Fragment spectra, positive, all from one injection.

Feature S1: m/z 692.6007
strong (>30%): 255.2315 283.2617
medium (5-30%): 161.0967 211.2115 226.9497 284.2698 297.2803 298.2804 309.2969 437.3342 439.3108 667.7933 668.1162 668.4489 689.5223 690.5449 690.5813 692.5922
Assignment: Candidate ion formulas, none certain: C39H82NO8+ (score 0.12, explains 37%). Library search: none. Observed at 728 s.

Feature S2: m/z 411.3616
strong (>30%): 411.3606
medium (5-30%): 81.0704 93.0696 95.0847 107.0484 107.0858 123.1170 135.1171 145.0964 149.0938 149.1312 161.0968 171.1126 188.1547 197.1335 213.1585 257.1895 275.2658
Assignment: Tentative composition C29H47O+. Observed at 703 s.

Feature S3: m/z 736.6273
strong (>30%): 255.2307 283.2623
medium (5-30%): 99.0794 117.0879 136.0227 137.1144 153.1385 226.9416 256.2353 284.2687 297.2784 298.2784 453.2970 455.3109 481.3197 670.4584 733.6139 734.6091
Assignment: By mass alone: 153.1385 C9H17N2+. No confident formula. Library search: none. Observed at 724 s.

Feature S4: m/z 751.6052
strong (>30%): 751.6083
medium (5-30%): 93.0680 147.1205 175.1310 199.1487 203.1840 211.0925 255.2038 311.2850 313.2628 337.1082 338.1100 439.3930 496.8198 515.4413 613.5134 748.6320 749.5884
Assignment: No confident formula. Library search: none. Observed at 704 s.

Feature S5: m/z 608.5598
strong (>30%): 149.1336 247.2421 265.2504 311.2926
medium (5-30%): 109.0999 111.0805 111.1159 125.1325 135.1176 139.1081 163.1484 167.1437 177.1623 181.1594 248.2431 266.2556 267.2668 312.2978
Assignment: C38H74NO4+; most likely C38H70O4 as [M+NH4]+. No structure assigned. Observed at 695 s.
Peaks:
311.2926 C20H39O2+
267.2668 C18H35O+
265.2504 C18H33O+
247.2421 C18H31+
177.1623 C13H21+
163.1484 C12H19+
125.1325 C9H17+
111.1159 C8H15+
111.0805 C7H11O+
109.0999 C8H13+
Candidates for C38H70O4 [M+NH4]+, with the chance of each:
1-[(Z)-octadec-9-enoyl]oxyethyl (Z)-octadec-9-enoate, CCCCCCCCC=CCCCCCCCC(=O)OC(C)OC(=O)CCCCCCCC=CCCCCCCCC: 0.27
Polyoxyethylene dioleate, CCCCCCCCC=CCCCCCCCC(=O)OCCOC(=O)CCCCCCCC=CCCCCCCCC: 0.06
not listed: 0.67

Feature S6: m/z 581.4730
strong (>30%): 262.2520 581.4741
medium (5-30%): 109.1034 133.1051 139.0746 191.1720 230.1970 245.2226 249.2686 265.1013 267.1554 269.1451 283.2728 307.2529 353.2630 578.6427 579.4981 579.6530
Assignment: Tentative composition C33H66NaO6+. This ion alone may not settle the call. Observed at 719 s.

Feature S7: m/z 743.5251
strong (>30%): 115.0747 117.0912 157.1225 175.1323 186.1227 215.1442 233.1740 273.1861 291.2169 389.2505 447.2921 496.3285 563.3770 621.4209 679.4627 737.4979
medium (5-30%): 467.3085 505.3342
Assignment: By mass alone: 157.1225 C9H17O2+, 117.0912 C6H13O2+. No confident formula. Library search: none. Observed at 703 s.

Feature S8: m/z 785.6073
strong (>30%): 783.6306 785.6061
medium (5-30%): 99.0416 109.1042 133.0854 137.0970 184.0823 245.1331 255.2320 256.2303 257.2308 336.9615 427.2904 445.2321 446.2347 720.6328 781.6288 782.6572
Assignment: No confident formula. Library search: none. Observed at 721 s.

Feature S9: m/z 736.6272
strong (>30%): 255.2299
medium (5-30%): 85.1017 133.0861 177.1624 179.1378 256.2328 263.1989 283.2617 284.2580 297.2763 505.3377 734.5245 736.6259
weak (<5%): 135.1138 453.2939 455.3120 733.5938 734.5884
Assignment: By mass alone: 133.0861 C6H13O3+, 85.1017 C6H13+. No confident formula. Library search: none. Observed at 738 s.

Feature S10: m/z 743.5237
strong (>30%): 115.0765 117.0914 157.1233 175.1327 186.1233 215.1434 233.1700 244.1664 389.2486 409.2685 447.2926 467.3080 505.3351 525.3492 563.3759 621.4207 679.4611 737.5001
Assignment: By mass alone: 117.0914 C6H13O2+. No confident formula. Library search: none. Observed at 702 s.

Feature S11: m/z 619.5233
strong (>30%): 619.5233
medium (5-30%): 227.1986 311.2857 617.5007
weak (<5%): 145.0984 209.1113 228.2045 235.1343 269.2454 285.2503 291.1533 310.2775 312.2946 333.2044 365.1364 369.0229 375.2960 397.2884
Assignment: Tentative composition C37H72NaO5+. This ion alone may not settle the call. Observed at 708 s.

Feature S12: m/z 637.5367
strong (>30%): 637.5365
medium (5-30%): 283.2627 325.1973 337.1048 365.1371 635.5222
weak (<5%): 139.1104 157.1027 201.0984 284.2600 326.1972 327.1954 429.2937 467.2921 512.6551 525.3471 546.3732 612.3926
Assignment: Tentative composition C39H73O6+. This scan alone may not settle the call. Observed at 733 s.

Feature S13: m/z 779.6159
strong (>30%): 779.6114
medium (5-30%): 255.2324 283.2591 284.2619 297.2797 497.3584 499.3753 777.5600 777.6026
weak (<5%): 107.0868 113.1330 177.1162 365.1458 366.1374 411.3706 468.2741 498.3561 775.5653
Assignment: By mass alone: 113.1330 C8H17+. No confident formula. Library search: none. Observed at 711 s.

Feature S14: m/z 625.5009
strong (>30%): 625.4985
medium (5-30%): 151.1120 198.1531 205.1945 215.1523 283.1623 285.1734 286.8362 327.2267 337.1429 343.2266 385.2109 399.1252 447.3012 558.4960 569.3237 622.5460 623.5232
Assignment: By mass alone: 151.1120 C10H15O+. No confident formula. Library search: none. Observed at 705 s.

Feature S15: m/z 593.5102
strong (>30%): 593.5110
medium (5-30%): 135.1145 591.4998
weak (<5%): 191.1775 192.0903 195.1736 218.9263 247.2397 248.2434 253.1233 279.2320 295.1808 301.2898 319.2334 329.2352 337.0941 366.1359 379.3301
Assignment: Tentative composition C35H70NaO5+. This ion alone may not settle the call. Observed at 694 s.

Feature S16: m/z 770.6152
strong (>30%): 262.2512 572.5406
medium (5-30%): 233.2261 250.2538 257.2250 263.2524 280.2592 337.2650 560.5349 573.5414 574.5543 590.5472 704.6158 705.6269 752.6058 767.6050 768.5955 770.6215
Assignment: C44H84NO9+; most likely C44H83NO9 as [M+H]+. No structure assigned. This scan alone may not settle the call. Observed at 712 s.
Peaks:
590.5472 C38H72NO3+ loss of C6H12O6
574.5543 C38H72NO2+ loss of C6H12O7
572.5406 C38H70NO2+ loss of C6H14O7
262.2512 C18H32N+
257.2250 C19H29+
233.2261 C17H29+

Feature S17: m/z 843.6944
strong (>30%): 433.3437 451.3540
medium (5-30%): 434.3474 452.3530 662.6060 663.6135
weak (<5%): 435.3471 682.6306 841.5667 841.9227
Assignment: Tentative composition C58H92NaO2+. Observed at 706 s.

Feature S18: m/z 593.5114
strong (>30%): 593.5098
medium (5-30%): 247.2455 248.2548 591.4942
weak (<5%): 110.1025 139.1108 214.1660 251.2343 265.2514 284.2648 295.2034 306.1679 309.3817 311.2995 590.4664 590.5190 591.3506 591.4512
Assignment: Tentative composition C35H70NaO5+. This ion alone may not settle the call. Observed at 692 s.

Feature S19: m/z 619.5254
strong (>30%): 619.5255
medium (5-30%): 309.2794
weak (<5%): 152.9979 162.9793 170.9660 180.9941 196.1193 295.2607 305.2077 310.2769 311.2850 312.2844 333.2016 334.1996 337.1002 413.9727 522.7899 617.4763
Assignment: Tentative composition C39H71O5+. This scan alone may not settle the call. Observed at 738 s.

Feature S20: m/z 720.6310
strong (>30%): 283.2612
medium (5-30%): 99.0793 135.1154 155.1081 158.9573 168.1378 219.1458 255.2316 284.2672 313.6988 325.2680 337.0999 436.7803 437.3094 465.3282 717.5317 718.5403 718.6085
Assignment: Tentative composition C41H86NO8+. This scan alone may not settle the call. Observed at 701 s.
Peaks:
437.3094 C22H45O8+
283.2612 C18H35O2+
255.2316 C16H31O2+
168.1378 C10H18NO+
99.0793 C6H11O+
Candidates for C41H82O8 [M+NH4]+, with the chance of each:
CCCCCCCCCCCCCCCC(=O)OCCOCCOCCOCCOCCOCCOCCCCCCCCCCCCC: 0.40
not listed: 0.60

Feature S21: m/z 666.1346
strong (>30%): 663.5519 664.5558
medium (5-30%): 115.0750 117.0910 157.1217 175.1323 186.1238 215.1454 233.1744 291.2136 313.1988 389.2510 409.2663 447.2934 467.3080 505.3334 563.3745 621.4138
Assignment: By mass alone: 117.0910 C6H13O2+, 115.0750 C6H11O2+. No confident formula. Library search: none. Observed at 733 s.

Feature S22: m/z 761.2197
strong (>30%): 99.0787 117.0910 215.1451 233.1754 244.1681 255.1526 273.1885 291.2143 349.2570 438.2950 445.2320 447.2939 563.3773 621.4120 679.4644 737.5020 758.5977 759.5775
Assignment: By mass alone: 117.0910 C6H13O2+. No confident formula. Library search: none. Observed at 731 s.

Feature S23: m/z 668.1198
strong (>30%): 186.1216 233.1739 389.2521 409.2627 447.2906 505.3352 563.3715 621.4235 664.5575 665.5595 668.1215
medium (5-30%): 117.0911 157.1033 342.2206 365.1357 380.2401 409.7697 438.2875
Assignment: By mass alone: 117.0911 C6H13O2+. No confident formula. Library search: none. Observed at 737 s.

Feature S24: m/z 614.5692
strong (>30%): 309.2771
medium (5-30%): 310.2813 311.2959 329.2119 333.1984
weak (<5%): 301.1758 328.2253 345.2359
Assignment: C37H76NO5+; most likely C37H72O5 as [M+NH4]+. No structure assigned. Observed at 716 s.
Peaks:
309.2771 C20H37O2+

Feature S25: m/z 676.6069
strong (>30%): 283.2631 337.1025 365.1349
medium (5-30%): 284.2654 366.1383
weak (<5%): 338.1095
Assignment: Tentative composition C39H82NO7+. Observed at 716 s.

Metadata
Source: Homo sapiens
Mass spectrometer: maXis
Study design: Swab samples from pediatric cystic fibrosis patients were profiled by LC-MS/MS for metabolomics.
Clinical group: pediatric cystic fibrosis
Method: maXis LC-MS/MS
Dataset: Pediatric CF samples
Keywords: Cystic fibrosis, pediatric
